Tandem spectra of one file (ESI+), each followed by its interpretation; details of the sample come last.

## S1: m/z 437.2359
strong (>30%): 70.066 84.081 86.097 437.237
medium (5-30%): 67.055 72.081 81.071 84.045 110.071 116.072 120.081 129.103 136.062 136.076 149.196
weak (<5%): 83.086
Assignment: Fragments with one fitting formula: 136.076 C8H10NO+, 136.062 C5H6N5+, 129.103 C6H13N2O+, 120.081 C8H10N+, 110.071 C5H8N3+, 86.097 C5H12N+, 84.081 C5H10N+, 84.045 C4H6NO+, 83.086 C6H11+, 72.081 C4H10N+, 70.066 C4H8N+, 67.055 C5H7+. Often a marker: 136.076 (tyrosine immonium), 136.062 (protonated adenine), 120.081 (phenylalanine immonium); isomers are possible. RT 137 s.

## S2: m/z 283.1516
strong (>30%): 283.151 [C13H24NaO5+ (precursor)]
medium (5-30%): 55.055 [C4H7+] 57.071 [C4H9+] 67.055 [C5H7+] 69.070 [C5H9+] 71.086 [C5H11+] 81.070 [C6H9+] 83.086 [C6H11+] 89.060 [C4H9O2+] 93.070 [C7H9+] 95.086 [C7H11+] 97.102 [C7H13+] 107.085 [C8H11+] 109.101 [C8H13+] 135.117 [C10H15+] 151.062
weak (<5%): 79.055 [C6H7+] 85.102 [C6H13+] 91.054 [C7H7+] 121.101 [C9H13+] 149.132 [C11H17+] 260.931
Assignment: Tentative composition C13H24NaO5+. Another ion of the same compound would help confirm this. RT 137 s.

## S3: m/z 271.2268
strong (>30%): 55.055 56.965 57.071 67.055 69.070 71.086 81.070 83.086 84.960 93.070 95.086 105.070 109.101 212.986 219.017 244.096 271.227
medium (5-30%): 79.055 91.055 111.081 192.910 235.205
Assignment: Fragments with one fitting formula: 111.081 C7H11O+, 109.101 C8H13+, 95.086 C7H11+, 83.086 C6H11+, 81.070 C6H9+, 71.086 C5H11+, 69.070 C5H9+, 67.055 C5H7+. RT 138 s.

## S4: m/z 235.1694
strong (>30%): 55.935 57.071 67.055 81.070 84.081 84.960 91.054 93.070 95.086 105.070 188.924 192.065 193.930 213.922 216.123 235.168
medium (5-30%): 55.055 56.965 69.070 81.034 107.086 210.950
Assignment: Fragments with one fitting formula: 107.086 C8H11+, 105.070 C8H9+, 95.086 C7H11+, 93.070 C7H9+, 91.054 C7H7+, 84.081 C5H10N+, 81.070 C6H9+, 81.034 C5H5O+, 69.070 C5H9+, 67.055 C5H7+, 57.071 C4H9+. Often a marker: 91.054 (benzyl or tropylium), 84.081 (lysine or pipecolate immonium); isomers are possible. RT 139 s.

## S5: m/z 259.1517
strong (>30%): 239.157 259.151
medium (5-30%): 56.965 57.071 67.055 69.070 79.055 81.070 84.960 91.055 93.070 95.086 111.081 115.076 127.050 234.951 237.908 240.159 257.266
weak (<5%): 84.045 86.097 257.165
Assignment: Fragments with one fitting formula: 95.086 C7H11+, 93.070 C7H9+, 91.055 C7H7+, 86.097 C5H12N+, 84.045 C4H6NO+, 81.070 C6H9+, 79.055 C6H7+, 69.070 C5H9+, 67.055 C5H7+, 57.071 C4H9+. Often a marker: 91.055 (benzyl or tropylium); isomers are possible. RT 139 s.

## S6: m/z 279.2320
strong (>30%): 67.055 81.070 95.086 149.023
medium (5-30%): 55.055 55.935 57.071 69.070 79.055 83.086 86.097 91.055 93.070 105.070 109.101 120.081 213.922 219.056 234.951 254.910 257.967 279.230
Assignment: Fragments with one fitting formula: 109.101 C8H13+, 105.070 C8H9+, 95.086 C7H11+, 93.070 C7H9+, 91.055 C7H7+, 86.097 C5H12N+, 83.086 C6H11+, 81.070 C6H9+, 79.055 C6H7+, 69.070 C5H9+, 67.055 C5H7+, 57.071 C4H9+. Often a marker: 91.055 (benzyl or tropylium), 86.097 (leucine or isoleucine immonium); isomers are possible. RT 139 s.

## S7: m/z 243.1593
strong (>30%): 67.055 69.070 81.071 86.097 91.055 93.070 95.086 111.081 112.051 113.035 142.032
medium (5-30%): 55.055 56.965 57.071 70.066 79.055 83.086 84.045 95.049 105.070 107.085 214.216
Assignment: Fragments with one fitting formula: 111.081 C7H11O+, 107.085 C8H11+, 95.086 C7H11+, 95.049 C6H7O+, 93.070 C7H9+, 86.097 C5H12N+, 83.086 C6H11+, 81.071 C6H9+, 79.055 C6H7+, 70.066 C4H8N+, 69.070 C5H9+, 67.055 C5H7+. Often a marker: 86.097 (leucine or isoleucine immonium), 70.066 (proline immonium); isomers are possible. RT 140 s.

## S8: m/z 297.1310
strong (>30%): 297.130 [C13H22NaO6+ (precursor)]
medium (5-30%): 55.055 [C4H7+] 57.071 [C4H9+] 67.055 [C5H7+] 69.070 [C5H9+] 71.086 [C5H11+] 79.055 [C6H7+] 81.070 [C6H9+] 83.086 [C6H11+] 91.055 [C7H7+] 93.070 [C7H9+] 95.086 [C7H11+] 97.102 [C7H13+] 105.070 [C8H9+] 107.086 [C8H11+] 109.101 [C8H13+] 121.101 [C9H13+] 135.116 [C10H15+] 136.062 147.117 [C11H15+] 279.232 295.151
Assignment: Tentative composition C13H22NaO6+. Another ion of the same compound would help confirm this. RT 140 s.

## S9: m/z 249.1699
strong (>30%): 69.070 [C5H9+] 81.070 [C6H9+] 98.097 115.076 [C6H11O2+] 124.087 135.102 [C6H15O3+] 230.138
medium (5-30%): 59.050 [C3H7O+] 67.055 [C5H7+] 79.055 [C6H7+] 91.055 [C7H7+] 93.070 [C7H9+] 95.049 [C6H7O+] 95.086 [C7H11+] 97.065 [C6H9O+] 99.081 [C6H11O+] 105.070 [C8H9+] 107.086 [C8H11+] 117.091 [C6H13O2+] 203.938 208.943 226.954
Assignment: Tentative composition C12H25O5+. RT 141 s.

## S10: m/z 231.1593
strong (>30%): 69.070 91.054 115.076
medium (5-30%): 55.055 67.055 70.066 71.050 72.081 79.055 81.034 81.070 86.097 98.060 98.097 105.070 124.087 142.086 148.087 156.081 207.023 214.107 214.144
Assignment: Fragments with one fitting formula: 156.081 C11H10N+, 148.087 C8H10N3+, 124.087 C6H10N3+, 115.076 C6H11O2+, 98.097 C6H12N+, 86.097 C5H12N+, 81.070 C6H9+, 72.081 C4H10N+, 71.050 C4H7O+, 70.066 C4H8N+, 69.070 C5H9+, 67.055 C5H7+. Often a marker: 86.097 (leucine or isoleucine immonium), 70.066 (proline immonium); isomers are possible. RT 141 s.

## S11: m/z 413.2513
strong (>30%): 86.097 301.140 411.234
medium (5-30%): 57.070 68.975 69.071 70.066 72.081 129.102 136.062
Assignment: Fragments with one fitting formula: 136.062 C5H6N5+, 129.102 C6H13N2O+, 86.097 C5H12N+, 72.081 C4H10N+, 70.066 C4H8N+, 69.071 C5H9+, 57.070 C4H9+. Often a marker: 136.062 (protonated adenine), 86.097 (leucine or isoleucine immonium), 70.066 (proline immonium); isomers are possible. RT 143 s.

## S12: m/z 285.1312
strong (>30%): 285.130 [C12H22NaO6+ (precursor)]
medium (5-30%): 55.055 [C4H7+] 57.071 [C4H9+] 67.055 [C5H7+] 69.070 [C5H9+] 71.086 [C5H11+] 79.055 [C6H7+] 81.070 [C6H9+] 83.086 [C6H11+] 85.102 [C6H13+] 89.060 [C4H9O2+] 92.050 93.070 [C7H9+] 95.086 [C7H11+] 107.086 [C8H11+] 108.045 109.101 [C8H13+] 112.051 113.060 [C6H9O2+] 156.011
weak (<5%): 91.054 [C7H7+] 135.117 [C10H15+]
Assignment: Tentative composition C12H22NaO6+. Another ion of the same compound would help confirm this. RT 143 s.

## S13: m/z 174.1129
strong (>30%): 86.097 [C5H12N+ loss of C3H4O3] 122.019 128.071 [C6H10NO2+ loss of C2H6O] 128.107 [C7H14NO+ loss of CH2O2] 132.003 150.014
medium (5-30%): 67.055 [C5H7+] 70.066 [C4H8N+] 72.081 [C4H10N+] 81.070 [C6H9+ loss of C2H7NO3] 84.045 [C4H6NO+ loss of C4H10O2] 86.060 [C4H8NO+ loss of C4H8O2] 90.904 91.055 [C7H7+ loss of CH9NO3] 99.004 105.070 114.055 [C5H8NO2+ loss of C3H8O] 130.065 132.102 [C6H14NO2+ loss of C2H2O] 149.940 172.097 174.114 [C8H16NO3+ (precursor)]
Assignment: Likely formula C8H15NO3 ([M+H]+, ion C8H16NO3+). RT 144 s.
Candidates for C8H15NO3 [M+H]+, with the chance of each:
N-acetyl-l-leucine, CC(=O)NC(CC(C)C)C(=O)O: 35%
N-acetyl-d-norleucine, CCCCC(NC(C)=O)C(=O)O: 3%
other: 62%

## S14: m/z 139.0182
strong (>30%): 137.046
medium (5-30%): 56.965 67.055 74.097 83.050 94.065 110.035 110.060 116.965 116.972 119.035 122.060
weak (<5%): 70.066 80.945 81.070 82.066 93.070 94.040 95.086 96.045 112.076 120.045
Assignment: Unassigned. RT 145 s.

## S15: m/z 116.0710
strong (>30%): 70.066 [C4H8N+ loss of CH2O2] 72.081 [C4H10N+ loss of CO2]
medium (5-30%): 55.055 [C4H7+ loss of CH3NO2] 114.066 114.091 116.071 [C5H10NO2+ (precursor)]
weak (<5%): 58.066 59.050 59.074 68.050 69.034 69.070 71.050 71.069 72.045 86.072 87.044 [C4H7O2+ loss of CH3N] 114.055
Assignment: Tentatively Proline, O=C(O)C1CCCN1 (C5H9NO2, [M+H]+). RT 147 s.
Candidates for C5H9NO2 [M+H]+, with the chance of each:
Proline, O=C(O)C1CCCN1: 68%
2-imino-3-methylbutanoic acid, CC(C)C(=N)C(=O)O: 4%
2-(prop-1-enylamino)acetic acid, CC=CNCC(=O)O: 3%
other: 25%

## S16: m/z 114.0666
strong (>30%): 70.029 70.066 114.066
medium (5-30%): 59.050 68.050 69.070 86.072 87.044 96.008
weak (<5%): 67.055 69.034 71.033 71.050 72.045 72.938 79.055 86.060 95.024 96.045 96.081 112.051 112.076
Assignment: Tentative composition C4H8N3O+. RT 147 s.

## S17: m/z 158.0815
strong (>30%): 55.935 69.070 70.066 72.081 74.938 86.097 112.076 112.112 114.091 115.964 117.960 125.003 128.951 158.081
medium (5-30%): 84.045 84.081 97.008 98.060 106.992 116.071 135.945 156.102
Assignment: Likely formula C7H11NO3 ([M+H]+, ion C7H12NO3+). RT 147 s.

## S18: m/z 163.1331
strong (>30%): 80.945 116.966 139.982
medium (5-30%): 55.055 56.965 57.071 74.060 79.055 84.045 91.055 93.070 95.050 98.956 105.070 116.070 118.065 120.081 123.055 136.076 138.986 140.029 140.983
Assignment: Fragments with one fitting formula: 57.071 C4H9+. RT 147 s.

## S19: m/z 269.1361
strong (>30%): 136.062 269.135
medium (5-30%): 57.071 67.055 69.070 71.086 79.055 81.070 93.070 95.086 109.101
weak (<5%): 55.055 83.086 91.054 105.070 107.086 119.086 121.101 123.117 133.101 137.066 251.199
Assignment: Tentative composition C12H22NaO5+. The call may need more than this one scan. RT 148 s.

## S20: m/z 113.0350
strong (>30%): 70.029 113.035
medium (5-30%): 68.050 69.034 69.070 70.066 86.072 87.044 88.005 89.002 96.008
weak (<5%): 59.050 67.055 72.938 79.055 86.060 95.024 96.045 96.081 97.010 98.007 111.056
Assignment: Tentatively Uracil, O=c1cc[nH]c(=O)[nH]1 (C4H4N2O2, [M+H]+). RT 148 s.

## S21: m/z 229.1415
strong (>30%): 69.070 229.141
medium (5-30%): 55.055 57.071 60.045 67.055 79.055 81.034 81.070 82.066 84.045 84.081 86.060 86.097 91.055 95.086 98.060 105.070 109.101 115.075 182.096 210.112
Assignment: The ion at 115.075 would be the monomer if this is a proton-bound dimer. Fragments with one fitting formula: 115.075 C6H11O2+, 86.097 C5H12N+, 84.081 C5H10N+, 82.066 C5H8N+. Often a marker: 86.097 (leucine or isoleucine immonium), 84.081 (lysine or pipecolate immonium); isomers are possible. RT 148 s.

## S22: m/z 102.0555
strong (>30%): 56.965 79.018 85.029 [C4H5O2+ loss of NH3]
medium (5-30%): 56.050 [C3H6N+ loss of CH2O2] 57.034 [C3H5O+ loss of CH3NO] 58.066 [C3H8N+ loss of CO2] 60.045 [C2H6NO+ loss of C2H2O] 70.013 84.045 [C4H6NO+ loss of H2O] 88.023 100.076 102.055 [C4H8NO2+ (precursor)]
weak (<5%): 55.055 57.071 59.061 61.040 72.081 74.024 74.060 86.032 86.060 87.044
Assignment: Likely formula C4H7NO2 ([M+H]+, ion C4H8NO2+). RT 149 s.
Candidates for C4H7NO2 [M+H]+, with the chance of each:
Acetoacetamide, CC(=O)CC(N)=O: 24%
other: 76%

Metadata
Instrument: Q Exactive Plus
Sample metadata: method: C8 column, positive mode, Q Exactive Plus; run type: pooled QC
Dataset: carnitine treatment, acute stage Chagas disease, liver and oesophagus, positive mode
